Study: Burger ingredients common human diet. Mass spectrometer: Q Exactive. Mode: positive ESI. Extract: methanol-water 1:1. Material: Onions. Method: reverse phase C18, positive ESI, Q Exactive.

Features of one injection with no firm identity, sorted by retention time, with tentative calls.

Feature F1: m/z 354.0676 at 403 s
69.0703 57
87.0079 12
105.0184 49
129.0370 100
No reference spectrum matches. Formula candidates: C12H20NO7S2+ (score 0.23, explains 89%); C14H17N3O4PS+ (score 0.19, explains 89%). Small ions: 105.0184 C3H5O4+, 87.0079 C3H3O3+, 69.0703 C5H9+.

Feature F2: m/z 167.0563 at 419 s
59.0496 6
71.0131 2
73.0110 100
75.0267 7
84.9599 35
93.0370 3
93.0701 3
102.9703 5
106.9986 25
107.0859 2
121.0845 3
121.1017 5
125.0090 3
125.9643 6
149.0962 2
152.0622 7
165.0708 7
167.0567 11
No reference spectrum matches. No formula scored well. Small ions: 59.0496 C3H7O+.

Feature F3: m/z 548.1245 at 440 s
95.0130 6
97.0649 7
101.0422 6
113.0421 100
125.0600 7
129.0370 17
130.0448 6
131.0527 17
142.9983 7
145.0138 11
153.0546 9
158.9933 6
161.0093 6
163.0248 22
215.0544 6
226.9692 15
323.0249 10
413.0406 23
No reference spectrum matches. No formula scored well. Small ions: 153.0546 C8H9O3+, 145.0138 C5H5O5+, 125.0600 C7H9O2+, 97.0649 C6H9O+, 95.0130 C5H3O2+.

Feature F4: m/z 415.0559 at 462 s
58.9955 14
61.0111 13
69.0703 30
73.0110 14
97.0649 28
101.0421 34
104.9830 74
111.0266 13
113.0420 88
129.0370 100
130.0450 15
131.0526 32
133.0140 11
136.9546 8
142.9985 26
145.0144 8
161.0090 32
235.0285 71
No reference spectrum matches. No formula scored well. Small ions: 97.0649 C6H9O+, 69.0703 C5H9+.

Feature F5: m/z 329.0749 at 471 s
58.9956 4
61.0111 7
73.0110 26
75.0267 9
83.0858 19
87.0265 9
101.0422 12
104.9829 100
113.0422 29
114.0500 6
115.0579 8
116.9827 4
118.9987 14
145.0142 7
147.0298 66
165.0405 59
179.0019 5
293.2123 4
The ion at 165.0405 would be the monomer if this is a proton-bound dimer. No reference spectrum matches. No formula scored well. Small ions: 165.0405 C6H5N4O2+, 83.0858 C6H11+.

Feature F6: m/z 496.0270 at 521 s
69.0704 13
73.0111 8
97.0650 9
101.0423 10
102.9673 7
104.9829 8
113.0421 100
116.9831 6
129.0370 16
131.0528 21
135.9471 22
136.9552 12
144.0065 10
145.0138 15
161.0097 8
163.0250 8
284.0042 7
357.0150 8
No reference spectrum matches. No formula scored well. Small ions: 145.0138 C5H5O5+, 97.0650 C6H9O+, 69.0704 C5H9+.

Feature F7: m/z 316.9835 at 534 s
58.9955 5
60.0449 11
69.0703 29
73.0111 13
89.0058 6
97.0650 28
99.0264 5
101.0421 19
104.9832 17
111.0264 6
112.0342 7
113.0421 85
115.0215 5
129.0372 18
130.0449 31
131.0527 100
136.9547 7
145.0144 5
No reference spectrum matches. No formula scored well. Small ions: 97.0650 C6H9O+, 69.0703 C5H9+, 60.0449 C2H6NO+.

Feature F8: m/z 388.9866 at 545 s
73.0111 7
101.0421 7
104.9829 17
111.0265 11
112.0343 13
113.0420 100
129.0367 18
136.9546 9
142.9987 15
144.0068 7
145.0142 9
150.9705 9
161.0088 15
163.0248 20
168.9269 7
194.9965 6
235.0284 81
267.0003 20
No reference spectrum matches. Formula candidates: C11H9N4O8S2+ (score 0.08, explains 93%).

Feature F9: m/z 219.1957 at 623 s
55.0549 37 C4H7+
57.0705 59 C4H9+ (*CCCC)
73.0653 2
78.9959 2
83.0857 9 C6H11+
88.0398 4
89.0599 100
91.0214 4
101.0962 23 C6H13O+ (*CCOCCCC)
107.0703 14 C4H11O3+
113.0421 8
145.0142 3
145.1226 9 C8H17O2+ (*CCOCCOCCCC)
163.1331 5 C8H19O3+ (*OCCOCCOCCCC)
178.0547 4
Likely 1-[2-(2-butoxyethoxy)ethoxy]butane, CCCCOCCOCCOCCCC (C12H26O3, [M+H]+).
Chance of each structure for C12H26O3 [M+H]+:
  1-[2-(2-butoxyethoxy)ethoxy]butane, CCCCOCCOCCOCCCC, p=0.72
  something else, p=0.28

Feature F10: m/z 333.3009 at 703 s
78.8963 2
83.9764 4
89.0599 100
133.0864 15
151.0967 73 C6H15O4+
275.2191 3
[M+H]+ of C19H40O4; a weak lead is 2-[2-(2-tridecoxyethoxy)ethoxy]ethanol, CCCCCCCCCCCCCOCCOCCOCCO or something close to it. Likely class: Organooxygen compounds.
Chance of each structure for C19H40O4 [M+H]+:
  2-[2-(2-tridecoxyethoxy)ethoxy]ethanol, CCCCCCCCCCCCCOCCOCCOCCO, p=0.70
  something else, p=0.30
